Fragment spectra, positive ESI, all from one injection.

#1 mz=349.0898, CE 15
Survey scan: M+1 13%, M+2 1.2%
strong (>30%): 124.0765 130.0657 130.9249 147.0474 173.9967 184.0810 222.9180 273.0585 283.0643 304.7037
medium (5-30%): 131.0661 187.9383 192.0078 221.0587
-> By mass alone: 130.0657 C9H8N+. tR 224 s.

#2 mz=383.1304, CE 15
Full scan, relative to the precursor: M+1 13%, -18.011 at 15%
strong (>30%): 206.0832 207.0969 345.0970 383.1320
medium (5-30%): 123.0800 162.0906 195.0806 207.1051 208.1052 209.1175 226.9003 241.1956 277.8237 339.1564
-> Best ion formula, uncertain: C16H24NaO9+. A better scan would help confirm this. tR 226 s.

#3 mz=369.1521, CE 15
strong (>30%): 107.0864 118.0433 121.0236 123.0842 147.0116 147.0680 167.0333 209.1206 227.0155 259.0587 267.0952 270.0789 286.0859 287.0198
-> The ion is C16H26NaO8+. A better scan would help confirm this. Some main peaks are unassigned, so the spectrum may be mixed. The spectrum may be mixed. tR 226 s.

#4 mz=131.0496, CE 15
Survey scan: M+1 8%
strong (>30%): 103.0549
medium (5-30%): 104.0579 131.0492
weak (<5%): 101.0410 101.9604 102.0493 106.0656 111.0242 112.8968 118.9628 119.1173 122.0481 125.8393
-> The ion is C9H7O+. A better scan would help confirm this. Estimated probability 0.98. tR 230 s.
Possible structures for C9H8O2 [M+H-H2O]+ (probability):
  30% Cinnamic acid, O=C(O)C=Cc1ccccc1
  70% none of these

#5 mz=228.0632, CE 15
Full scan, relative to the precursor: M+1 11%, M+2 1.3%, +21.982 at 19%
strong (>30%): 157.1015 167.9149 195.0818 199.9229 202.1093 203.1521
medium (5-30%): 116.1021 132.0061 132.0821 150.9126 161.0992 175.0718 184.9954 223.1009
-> By mass alone: 132.0821 C9H10N+. tR 231 s.

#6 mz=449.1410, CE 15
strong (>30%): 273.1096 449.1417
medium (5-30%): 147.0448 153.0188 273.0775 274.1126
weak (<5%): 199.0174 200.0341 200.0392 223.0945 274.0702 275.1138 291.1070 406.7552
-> Fragments: 273.1096 C14H18NaO4+, 153.0188 C7H5O4+. Ion C20H26NaO10+, likely [M+Na]+ of C20H26O10; structure open. Estimated probability 0.75. The spectrum may be mixed. tR 232 s.

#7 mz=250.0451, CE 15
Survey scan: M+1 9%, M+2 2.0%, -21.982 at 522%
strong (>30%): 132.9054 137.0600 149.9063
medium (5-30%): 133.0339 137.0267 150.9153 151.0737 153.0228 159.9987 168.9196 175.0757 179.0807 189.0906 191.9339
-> No confident match or formula. tR 232 s.

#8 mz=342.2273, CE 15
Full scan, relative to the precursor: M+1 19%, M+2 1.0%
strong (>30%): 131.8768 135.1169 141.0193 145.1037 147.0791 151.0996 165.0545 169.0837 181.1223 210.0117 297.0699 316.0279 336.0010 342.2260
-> Best ion formula, uncertain: C18H32NO5+. A better scan would help confirm this. Some main peaks are unassigned, so the spectrum may be mixed. tR 234 s.

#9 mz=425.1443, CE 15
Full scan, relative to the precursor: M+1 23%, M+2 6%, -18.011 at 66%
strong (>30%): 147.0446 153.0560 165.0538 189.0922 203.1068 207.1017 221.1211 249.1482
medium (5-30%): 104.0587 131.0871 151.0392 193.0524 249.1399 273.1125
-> Peaks explained: 207.1017 C12H15O3+, 165.0538 C9H9O3+, 153.0560 C8H9O3+, 147.0446 C9H7O2+. Best ion formula, uncertain: C20H25O10+. Estimated probability 0.60. tR 236 s.

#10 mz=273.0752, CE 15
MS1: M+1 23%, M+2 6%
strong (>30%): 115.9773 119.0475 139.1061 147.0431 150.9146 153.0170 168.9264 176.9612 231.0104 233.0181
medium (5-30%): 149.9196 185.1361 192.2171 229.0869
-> Fragment formulas: 229.0869 C14H13O3+, 153.0170 C7H5O4+, 147.0431 C9H7O2+. Best ion formula, uncertain: C15H13O5+. Some main peaks are unassigned, so the spectrum may be mixed. tR 239 s.

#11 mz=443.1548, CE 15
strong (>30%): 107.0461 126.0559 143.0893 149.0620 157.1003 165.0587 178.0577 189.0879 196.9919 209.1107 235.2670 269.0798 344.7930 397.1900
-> Best ion formula, uncertain: C20H27O11+. This ion alone may not settle the call. Some main peaks are unassigned, so the spectrum may be mixed. The spectrum may be mixed. tR 240 s.

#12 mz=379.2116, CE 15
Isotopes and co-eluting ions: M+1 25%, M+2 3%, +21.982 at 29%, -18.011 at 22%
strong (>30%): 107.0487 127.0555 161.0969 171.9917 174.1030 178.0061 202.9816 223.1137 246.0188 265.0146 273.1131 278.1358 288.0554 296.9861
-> Best ion formula, uncertain: C21H31O6+. A better scan would help confirm this. Some main peaks are unassigned, so the spectrum may be mixed. tR 244 s.

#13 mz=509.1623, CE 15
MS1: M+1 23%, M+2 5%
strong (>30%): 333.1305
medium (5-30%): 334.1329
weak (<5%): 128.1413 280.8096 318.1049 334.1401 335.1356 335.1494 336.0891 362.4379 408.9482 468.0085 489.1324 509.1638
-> Best ion formula, uncertain: C22H30NaO12+. Estimated probability 0.67. tR 250 s.

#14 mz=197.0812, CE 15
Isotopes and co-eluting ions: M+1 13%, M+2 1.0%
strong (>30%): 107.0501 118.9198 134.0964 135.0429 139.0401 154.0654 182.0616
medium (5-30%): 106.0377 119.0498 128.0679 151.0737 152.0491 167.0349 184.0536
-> Fragments: 167.0349 C8H7O4+, 139.0401 C7H7O3+, 135.0429 C8H7O2+, 107.0501 C7H7O+. The ion is C10H13O4+. Some main peaks are unassigned, so the spectrum may be mixed. tR 250 s.

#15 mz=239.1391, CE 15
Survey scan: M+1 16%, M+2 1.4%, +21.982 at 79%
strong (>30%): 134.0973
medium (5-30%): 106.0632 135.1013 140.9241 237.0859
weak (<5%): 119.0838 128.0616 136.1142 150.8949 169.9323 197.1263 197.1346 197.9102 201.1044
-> Best ion formula, uncertain: C12H19N2O3+. Estimated probability 0.60. tR 252 s.

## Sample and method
Acquired on: Waters SYNAPT G2-S
